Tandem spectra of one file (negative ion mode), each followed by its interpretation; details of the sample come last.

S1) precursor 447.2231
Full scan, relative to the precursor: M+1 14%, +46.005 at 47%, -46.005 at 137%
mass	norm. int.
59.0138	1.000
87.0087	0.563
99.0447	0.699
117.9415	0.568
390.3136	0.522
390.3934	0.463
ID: Tentative composition C21H35O10-. Retention 251 s. Collision energy 30.
Peak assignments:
- 99.0447: C5H7O2-
- 87.0087: C3H3O3-
- 59.0138: C2H3O2-

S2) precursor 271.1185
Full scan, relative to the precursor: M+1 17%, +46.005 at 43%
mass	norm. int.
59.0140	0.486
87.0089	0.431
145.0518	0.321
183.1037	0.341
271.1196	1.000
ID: Tentative composition C13H19O6-. Retention 248 s. Collision energy 30.
Peak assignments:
- 271.1196: C13H19O6- (precursor)
- 87.0089: C3H3O3-
- 59.0140: C2H3O2-

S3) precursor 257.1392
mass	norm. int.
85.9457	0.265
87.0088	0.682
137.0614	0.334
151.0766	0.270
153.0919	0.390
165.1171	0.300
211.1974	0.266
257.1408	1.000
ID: Tentative composition C13H21O5-. The spectrum may be mixed. Retention 249 s. Collision energy 30.
Peak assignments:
- 257.1408: C13H21O5- (precursor)
- 153.0919: C9H13O2-
- 151.0766: C9H11O2-
- 137.0614: C8H9O2-
- 87.0088: C3H3O3-

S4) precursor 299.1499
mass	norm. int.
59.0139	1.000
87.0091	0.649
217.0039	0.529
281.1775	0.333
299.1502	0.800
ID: Tentative composition C15H23O6-. A better scan would help confirm this. The spectrum may be mixed. Retention 250 s. Collision energy 30.
Peak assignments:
- 299.1502: C15H23O6- (precursor)
- 87.0091: C3H3O3-
- 59.0139: C2H3O2-

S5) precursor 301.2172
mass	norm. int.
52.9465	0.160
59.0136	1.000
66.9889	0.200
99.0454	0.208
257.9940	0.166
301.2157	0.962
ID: Tentative composition C20H29O2-. The spectrum may be mixed. Retention 249 s. Collision energy 30.
Peak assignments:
- 301.2157: C20H29O2- (precursor)
- 99.0454: C5H7O2-
- 59.0136: C2H3O2-

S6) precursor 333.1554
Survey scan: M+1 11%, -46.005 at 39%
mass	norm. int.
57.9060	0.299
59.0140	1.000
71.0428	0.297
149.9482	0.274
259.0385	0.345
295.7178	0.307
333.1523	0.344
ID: The ion is C15H25O8-. A better scan would help confirm this. Retention 249 s. Collision energy 30.

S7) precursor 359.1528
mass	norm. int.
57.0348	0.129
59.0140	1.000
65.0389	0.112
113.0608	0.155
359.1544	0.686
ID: Tentative composition C17H25O8-. The selected precursor is its M+2 isotope peak. The spectrum may be mixed. Retention 249 s. Collision energy 30.

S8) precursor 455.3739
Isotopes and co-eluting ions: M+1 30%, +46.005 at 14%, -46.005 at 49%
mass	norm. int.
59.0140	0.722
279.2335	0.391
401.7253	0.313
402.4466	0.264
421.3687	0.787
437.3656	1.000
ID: Tentative composition C27H51O5-. Retention 250 s. Collision energy 30.

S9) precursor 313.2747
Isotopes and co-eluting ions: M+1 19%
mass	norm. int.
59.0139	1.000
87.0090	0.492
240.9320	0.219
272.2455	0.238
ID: Tentative composition C19H37O3-. Retention 249 s. Collision energy 30.
Peak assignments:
- 87.0090: C3H3O3-
- 59.0139: C2H3O2-

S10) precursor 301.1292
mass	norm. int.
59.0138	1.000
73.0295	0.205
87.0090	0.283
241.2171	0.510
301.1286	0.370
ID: Tentative composition C14H21O7-. The spectrum may be mixed. Retention 250 s. Collision energy 30.
Peak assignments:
- 301.1286: C14H21O7- (precursor)
- 87.0090: C3H3O3-
- 73.0295: C3H5O2-
- 59.0138: C2H3O2-

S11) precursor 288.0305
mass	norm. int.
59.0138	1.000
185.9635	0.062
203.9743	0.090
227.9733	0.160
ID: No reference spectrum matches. Ranked ion formulas (unconfirmed): C11H12Cl2N3O2- 0.12. The spectrum may be mixed. Retention 250 s. Collision energy 30.

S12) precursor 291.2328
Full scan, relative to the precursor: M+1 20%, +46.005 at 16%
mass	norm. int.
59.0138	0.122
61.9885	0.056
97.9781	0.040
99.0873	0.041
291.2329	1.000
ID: The ion is C19H31O2-. A better scan would help confirm this. Retention 248 s. Collision energy 30.

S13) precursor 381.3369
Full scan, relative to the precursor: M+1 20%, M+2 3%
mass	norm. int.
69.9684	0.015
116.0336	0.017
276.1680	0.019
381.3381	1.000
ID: The ion is C24H45O3-. A better scan would help confirm this. Retention 248 s. Collision energy 30.

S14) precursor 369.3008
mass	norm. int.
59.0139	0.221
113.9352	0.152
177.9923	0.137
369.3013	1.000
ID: The ion is C22H41O4-. The spectrum may be mixed. Retention 249 s. Collision energy 30.

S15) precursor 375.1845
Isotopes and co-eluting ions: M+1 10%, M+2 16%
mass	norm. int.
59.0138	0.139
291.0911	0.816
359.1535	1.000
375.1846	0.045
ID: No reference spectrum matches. Ranked ion formulas (unconfirmed): C18H31O6S- 0.44. Retention 250 s. Collision energy 30.

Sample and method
Sample origin: Caenorhabditis elegans
Acquired on: Thermo Orbitrap ID-X Tribrid
Time: day 1 adult
Medium: NGM plates with OP50, 51 mM NaCl
Genotype: wild type
Material: whole worms (day 1 adults)
Method: negative mode lipidomics, C18
Sample metadata: sample source: C.Elegans tissue
Dataset: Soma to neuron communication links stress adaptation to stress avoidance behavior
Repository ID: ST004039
